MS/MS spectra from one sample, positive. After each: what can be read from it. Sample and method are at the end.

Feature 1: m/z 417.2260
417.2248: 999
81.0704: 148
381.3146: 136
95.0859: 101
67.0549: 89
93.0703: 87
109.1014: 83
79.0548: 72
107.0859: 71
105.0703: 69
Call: Low-mass fragments fit 109.1014 C8H13+, 107.0859 C8H11+, 105.0703 C8H9+, 95.0859 C7H11+, 93.0703 C7H9+, 81.0704 C6H9+, 79.0548 C6H7+, 67.0549 C5H7+. No formula scored well. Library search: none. Observed at 2.6 min.

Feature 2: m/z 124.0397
124.0394: 999 [precursor]
80.0500: 277 [C5H6N+]
96.0448: 124 [C5H6NO+]
78.0344: 40 [C5H4N+]
81.0704: 30
95.0496: 27
84.9601: 20
108.0117: 19
79.0549: 18
83.0608: 15
Call: Tentatively nicotinic acid, O=C(O)c1cccnc1 (C6H5NO2, [M+H]+). Likely class: Pyridines and derivatives. Observed at 2.7 min.
Structure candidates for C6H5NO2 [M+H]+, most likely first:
nicotinic acid, O=C(O)c1cccnc1: 0.66
none of these: 0.34

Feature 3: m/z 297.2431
279.2316: 999 [C18H31O2+]
81.0704: 915 [C6H9+]
95.0859: 822 [C7H11+]
67.0549: 729 [C5H7+]
69.0705: 440 [C5H9+]
109.1014: 425 [C8H13+]
93.0703: 403 [C7H9+]
79.0548: 334 [C6H7+]
55.0550: 323 [C4H7+]
121.1013: 267 [C9H13+]
Call: A weak lead: FA 18:1;O2, C18H34O4, [M+H-H2O]+. Observed at 2.6 min.

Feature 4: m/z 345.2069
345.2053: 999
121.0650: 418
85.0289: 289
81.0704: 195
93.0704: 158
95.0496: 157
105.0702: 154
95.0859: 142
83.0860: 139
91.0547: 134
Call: Low-mass fragments fit 105.0702 C8H9+, 95.0859 C7H11+, 95.0496 C6H7O+, 93.0704 C7H9+, 91.0547 C7H7+, 85.0289 C4H5O2+, 83.0860 C6H11+, 81.0704 C6H9+. Possible markers: 91.0547 (benzyl or tropylium). No formula scored well. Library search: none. Observed at 2.6 min.

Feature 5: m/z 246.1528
246.1516: 999 [precursor]
229.1253: 535 [C12H21O2S+]
142.1590: 437 [C9H20N+]
81.0704: 335 [C6H9+]
58.9957: 287 [C2H3S+]
69.0705: 232 [C5H9+]
87.0267: 229 [C4H7S+]
67.0548: 182 [C5H7+]
200.1466: 168 [C11H22NS+]
86.9903: 153 [C3H3OS+]
Call: Tentatively 2-octyl-1,3-thiazolidine-4-carboxylic acid, CCCCCCCCC1NC(C(=O)O)CS1 (C12H23NO2S, [M+H]+). Likely class: Carboxylic acids and derivatives. Observed at 2.6 min.
Structure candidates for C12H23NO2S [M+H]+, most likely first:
2-octyl-1,3-thiazolidine-4-carboxylic acid, CCCCCCCCC1NC(C(=O)O)CS1: 0.70
none of these: 0.30

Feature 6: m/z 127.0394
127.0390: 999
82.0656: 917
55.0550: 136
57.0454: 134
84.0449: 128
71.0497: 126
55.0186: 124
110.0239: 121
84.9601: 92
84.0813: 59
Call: Tentative composition C6H7O3+. Observed at 2.7 min.

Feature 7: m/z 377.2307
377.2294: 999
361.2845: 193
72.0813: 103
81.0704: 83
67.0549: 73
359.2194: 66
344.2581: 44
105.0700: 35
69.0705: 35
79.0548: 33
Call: Low-mass fragments fit 105.0700 C8H9+, 81.0704 C6H9+, 79.0548 C6H7+, 72.0813 C4H10N+, 69.0705 C5H9+, 67.0549 C5H7+. No formula scored well. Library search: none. Observed at 2.6 min.

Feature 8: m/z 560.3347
184.0733: 999
104.1073: 894 [C5H14NO+]
86.0969: 530 [C5H12N+]
124.9999: 283
60.0815: 149 [C3H10N+]
560.3351: 102 [precursor]
542.3245: 92 [C26H50NNaO7P+]
105.1107: 57
70.0657: 52 [C4H8N+]
71.0736: 52
Call: Ion formula C26H52NNaO8P+; adduct and structure open. Likely class: Glycerophospholipids. Another ion of the same compound would help confirm this. Observed at 2.8 min.

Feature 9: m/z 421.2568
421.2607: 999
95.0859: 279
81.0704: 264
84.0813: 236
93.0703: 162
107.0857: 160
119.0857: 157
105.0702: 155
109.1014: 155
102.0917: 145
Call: Low-mass fragments fit 119.0857 C9H11+, 109.1014 C8H13+, 107.0857 C8H11+, 105.0702 C8H9+, 102.0917 C5H12NO+, 95.0859 C7H11+, 93.0703 C7H9+, 84.0813 C5H10N+, 81.0704 C6H9+. Possible markers: 84.0813 (lysine or pipecolate immonium). No formula scored well. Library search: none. Observed at 2.7 min.

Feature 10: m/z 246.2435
246.2425: 999 [precursor]
85.0289: 172
88.0762: 160
70.0658: 119
106.0866: 94
57.0706: 73 [C4H9+]
228.2322: 60 [C14H30NO+]
102.0917: 45
205.1313: 23
154.1227: 22
Call: Ion formula C14H32NO2+; adduct and structure open. Observed at 2.6 min.

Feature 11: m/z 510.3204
184.0733: 999 [C5H15NO4P+]
104.1073: 977 [C5H14NO+]
86.0969: 535 [C5H12N+]
124.9999: 299 [C2H6O4P+]
510.3175: 190 [precursor]
331.0808: 168
60.0815: 137 [C3H10N+]
492.3068: 105
70.0658: 86 [C4H8N+]
315.0489: 81
Call: A weak lead: LPC 16:1;O, C24H48NO8P, [M+H]+. Observed at 2.7 min.

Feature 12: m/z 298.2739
280.2631: 999 [C18H34NO+]
281.2663: 191
55.0550: 168 [C4H7+]
81.0704: 162 [C6H9+]
56.0502: 157 [C3H6N+]
95.0859: 149 [C7H11+]
67.0549: 146 [C5H7+]
69.0705: 120 [C5H9+]
79.0548: 87 [C6H7+]
93.0703: 80 [C7H9+]
Call: A weak lead: SPB 18:2;O2, C18H35NO2, [M+H]+. This scan alone may not settle the call. Observed at 2.8 min.

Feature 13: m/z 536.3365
184.0733: 999 [C5H15NO4P+]
104.1073: 797 [C5H14NO+]
86.0969: 470 [C5H12N+]
124.9999: 266 [C2H6O4P+]
518.3241: 233 [C26H49NO7P+]
60.0815: 144 [C3H10N+]
519.3280: 66
71.0736: 51
185.0769: 51
69.0341: 45 [C4H5O+]
Call: C26H51NO8P+; most likely C26H50NO8P as [M+H]+. No structure assigned. Likely class: Glycerophospholipids. Observed at 2.7 min.

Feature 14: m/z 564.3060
104.1073: 999 [C5H14NO+]
505.2324: 371 [C25H39NaO7P+]
86.0969: 274 [C5H12N+]
146.9817: 148 [C2H5NaO4P+]
184.0732: 141
564.3035: 130 [precursor]
506.2351: 85
60.0815: 57 [C3H10N+]
67.0549: 54 [C5H7+]
105.1104: 52
Call: A weak lead: LPC 20:5, C28H48NO7P, [M+Na]+. Observed at 2.8 min.

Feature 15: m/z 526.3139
341.3045: 999 [C21H41O3+]
88.0398: 872 [C3H6NO2+]
104.1073: 558 [C5H14NO+]
184.0734: 464 [C5H15NO4P+]
98.9845: 463 [H4O4P+]
57.0706: 429 [C4H9+]
106.0502: 344 [C3H8NO3+]
155.0103: 320 [C3H8O5P+]
86.0969: 300 [C5H12N+]
71.0861: 244 [C5H11+]
Call: A weak lead: LPS 18:0, C24H48NO9P, [M+H]+. This scan alone may not settle the call. Observed at 2.8 min.

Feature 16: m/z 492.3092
104.1073: 999 [C5H14NO+]
184.0733: 917 [C5H15NO4P+]
86.0969: 465 [C5H12N+]
124.9999: 223 [C2H6O4P+]
492.3075: 195 [precursor]
60.0815: 136 [C3H10N+]
432.2199: 114
105.1106: 110
431.2169: 67
146.9816: 64
Call: A weak lead: LPC 16:2, C24H46NO7P, [M+H]+. Observed at 2.8 min.

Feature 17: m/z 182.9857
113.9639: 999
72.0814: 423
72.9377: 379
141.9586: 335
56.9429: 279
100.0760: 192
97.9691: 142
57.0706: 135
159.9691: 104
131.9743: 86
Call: Likely iron adduct ion: FeC5H7N2O2+. Observed at 2.7 min.

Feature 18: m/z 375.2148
375.2137: 999 [precursor]
355.2627: 295
81.0704: 138 [C6H9+]
356.2662: 132
95.0861: 115 [C7H11+]
105.0701: 105 [C8H9+]
85.0290: 102 [C4H5O2+]
159.1169: 100 [C12H15+]
93.0703: 99 [C7H9+]
373.2738: 88
Call: Tentative composition C20H32NaO5+. Observed at 2.7 min.

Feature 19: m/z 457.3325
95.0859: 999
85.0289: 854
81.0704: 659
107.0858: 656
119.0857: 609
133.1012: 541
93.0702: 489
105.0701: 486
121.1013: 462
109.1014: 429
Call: Low-mass fragments fit 133.1012 C10H13+, 121.1013 C9H13+, 119.0857 C9H11+, 109.1014 C8H13+, 107.0858 C8H11+, 105.0701 C8H9+, 95.0859 C7H11+, 93.0702 C7H9+, 85.0289 C4H5O2+, 81.0704 C6H9+. No formula scored well. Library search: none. Observed at 2.7 min.

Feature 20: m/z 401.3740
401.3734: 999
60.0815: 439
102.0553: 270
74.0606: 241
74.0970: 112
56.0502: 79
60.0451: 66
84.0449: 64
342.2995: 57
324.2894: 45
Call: Formula candidates: C23H49N2O3+ (93% of fragment height). Top candidate: [M+H]+ of C23H48N2O3. Under C23H49N2O3+: assigned ions: 342.2995 C20H40NO3+, 324.2894 C20H38NO2+, 102.0553 C4H8NO2+, 84.0449 C4H6NO+, 74.0970 C4H12N+, 74.0606 C3H8NO+, 60.0815 C3H10N+, 60.0451 C2H6NO+, 56.0502 C3H6N+. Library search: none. Observed at 2.8 min.

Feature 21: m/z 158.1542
158.1539: 999 [precursor]
102.0917: 413 [C5H12NO+]
57.0706: 158 [C4H9+]
115.9643: 59
74.9382: 33
117.9596: 26
70.0657: 21 [C4H8N+]
103.0950: 18
112.1121: 17 [C7H14N+]
69.0706: 16
Call: C9H20NO+; most likely C9H19NO as [M+H]+. No structure assigned. Observed at 2.7 min.

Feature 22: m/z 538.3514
184.0733: 999 [C5H15NO4P+]
104.1073: 853 [C5H14NO+]
86.0969: 474 [C5H12N+]
125.0000: 299 [C2H6O4P+]
520.3400: 240 [C26H51NO7P+]
60.0815: 146 [C3H10N+]
185.0770: 93
105.1106: 77
521.3434: 66
71.0736: 56
Call: C26H53NO8P+; most likely C26H52NO8P as [M+H]+. No structure assigned. Observed at 2.7 min.

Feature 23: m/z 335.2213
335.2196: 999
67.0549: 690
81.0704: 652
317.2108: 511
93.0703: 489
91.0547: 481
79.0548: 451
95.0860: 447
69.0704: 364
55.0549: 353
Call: Precursor loses H2O to 317.2108. Low-mass fragments fit 95.0860 C7H11+, 93.0703 C7H9+, 91.0547 C7H7+, 81.0704 C6H9+, 79.0548 C6H7+, 69.0704 C5H9+, 67.0549 C5H7+, 55.0549 C4H7+. Possible markers: 91.0547 (benzyl or tropylium). No formula scored well. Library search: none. Observed at 2.8 min.

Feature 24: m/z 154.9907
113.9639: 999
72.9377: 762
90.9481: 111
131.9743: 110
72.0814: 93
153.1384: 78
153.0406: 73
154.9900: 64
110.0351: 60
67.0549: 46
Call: Likely iron adduct ion: FeC4H7N2O+. Observed at 2.6 min.

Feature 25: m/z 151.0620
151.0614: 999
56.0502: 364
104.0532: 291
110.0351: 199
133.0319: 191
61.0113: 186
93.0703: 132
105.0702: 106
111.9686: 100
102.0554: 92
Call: Ion formula C6H7N4O+; adduct and structure open. Observed at 2.6 min.

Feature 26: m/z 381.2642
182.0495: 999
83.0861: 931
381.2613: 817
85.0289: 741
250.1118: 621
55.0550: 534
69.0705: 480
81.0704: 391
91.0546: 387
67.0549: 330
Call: Low-mass fragments fit 91.0546 C7H7+, 85.0289 C4H5O2+, 83.0861 C6H11+, 81.0704 C6H9+, 69.0705 C5H9+, 67.0549 C5H7+, 55.0550 C4H7+. Possible markers: 91.0546 (benzyl or tropylium). No formula scored well. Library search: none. Observed at 2.6 min.

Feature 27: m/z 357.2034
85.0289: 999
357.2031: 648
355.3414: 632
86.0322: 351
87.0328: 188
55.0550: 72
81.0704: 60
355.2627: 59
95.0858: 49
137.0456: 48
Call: Ion formula C20H30NaO4+; adduct and structure open. Another ion of the same compound would help confirm this. Observed at 2.8 min.

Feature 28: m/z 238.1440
178.1226: 999 [C11H16NO+]
238.1435: 849 [precursor]
109.0650: 141 [C7H9O+]
136.1121: 133 [C9H14N+]
179.1261: 112
81.0704: 93 [C6H9+]
95.0859: 82 [C7H11+]
57.0706: 79 [C4H9+]
67.0549: 76 [C5H7+]
119.0858: 53 [C9H11+]
Call: C13H20NO3+; most likely C13H19NO3 as [M+H]+. No structure assigned. Observed at 2.7 min.

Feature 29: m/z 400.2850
341.2106: 999 [C22H29O3+]
161.0960: 258 [C11H13O+]
342.2147: 245
60.0815: 192 [C3H10N+]
91.0547: 189 [C7H7+]
171.0804: 164 [C12H11O+]
81.0705: 162 [C6H9+]
343.2247: 151
143.0854: 142 [C11H11+]
185.0962: 133 [C13H13O+]
Call: Tentative composition C25H38NO3+. Observed at 2.7 min.

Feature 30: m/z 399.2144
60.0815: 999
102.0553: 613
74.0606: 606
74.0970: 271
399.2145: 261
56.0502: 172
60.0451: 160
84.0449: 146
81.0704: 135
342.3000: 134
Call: Tentative composition C22H32NaO5+. This scan alone may not settle the call. Much of the strong signal is not assigned to this ion. Observed at 2.8 min.

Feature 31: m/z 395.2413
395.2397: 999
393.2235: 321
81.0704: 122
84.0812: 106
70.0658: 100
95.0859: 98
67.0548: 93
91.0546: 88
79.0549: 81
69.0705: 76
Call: Low-mass fragments fit 95.0859 C7H11+, 91.0546 C7H7+, 84.0812 C5H10N+, 81.0704 C6H9+, 79.0549 C6H7+, 70.0658 C4H8N+, 69.0705 C5H9+, 67.0548 C5H7+. Possible markers: 91.0546 (benzyl or tropylium), 84.0812 (lysine or pipecolate immonium), 70.0658 (proline immonium). No formula scored well. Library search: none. Observed at 2.7 min.

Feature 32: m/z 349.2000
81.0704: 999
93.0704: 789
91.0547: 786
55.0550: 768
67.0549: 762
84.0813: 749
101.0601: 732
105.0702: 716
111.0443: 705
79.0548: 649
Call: Low-mass fragments fit 105.0702 C8H9+, 101.0601 C5H9O2+, 93.0704 C7H9+, 91.0547 C7H7+, 84.0813 C5H10N+, 81.0704 C6H9+, 79.0548 C6H7+, 67.0549 C5H7+, 55.0550 C4H7+. Possible markers: 91.0547 (benzyl or tropylium), 84.0813 (lysine or pipecolate immonium). No formula scored well. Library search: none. Observed at 2.7 min.

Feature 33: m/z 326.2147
81.0704: 999 [C6H9+]
95.0859: 495 [C7H11+]
122.0271: 273 [C3H8NO2S+]
93.0702: 267 [C7H9+]
109.1014: 258 [C8H13+]
69.0705: 236 [C5H9+]
121.1012: 231 [C9H13+]
67.0548: 226 [C5H7+]
149.1324: 221 [C11H17+]
107.0858: 173 [C8H11+]
Call: Tentatively S-farnesylcysteine, CC(C)=CCCC(C)=CCCC(C)=CCSCC(N)C(=O)O (C18H31NO2S, [M+H]+). Likely class: Prenol lipids. Observed at 2.8 min.
Structure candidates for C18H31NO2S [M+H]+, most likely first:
S-farnesylcysteine, CC(C)=CCCC(C)=CCCC(C)=CCSCC(N)C(=O)O: 0.68
CC(C)=CCCC(C)=CCCC(C)=CCNC(CS)C(=O)O: 0.08
none of these: 0.24

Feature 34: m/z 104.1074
104.1073: 999 [precursor]
60.0815: 248 [C3H10N+]
58.0658: 106 [C3H8N+]
60.0451: 85 [C2H6NO+]
102.0917: 48
87.0445: 38
56.0502: 18 [C3H6N+]
62.9298: 16
86.0605: 14
85.0287: 13
Call: Tentative composition C5H14NO+. May be an in-source fragment. Observed at 2.8 min.

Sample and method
Sample origin: Mus musculus
MS platform: Q Exactive Plus
Treatment: carnitine
Intestine segment position: B
Health: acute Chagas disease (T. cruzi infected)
Time: 10 days of treatment
Material: large intestine tissue
Study: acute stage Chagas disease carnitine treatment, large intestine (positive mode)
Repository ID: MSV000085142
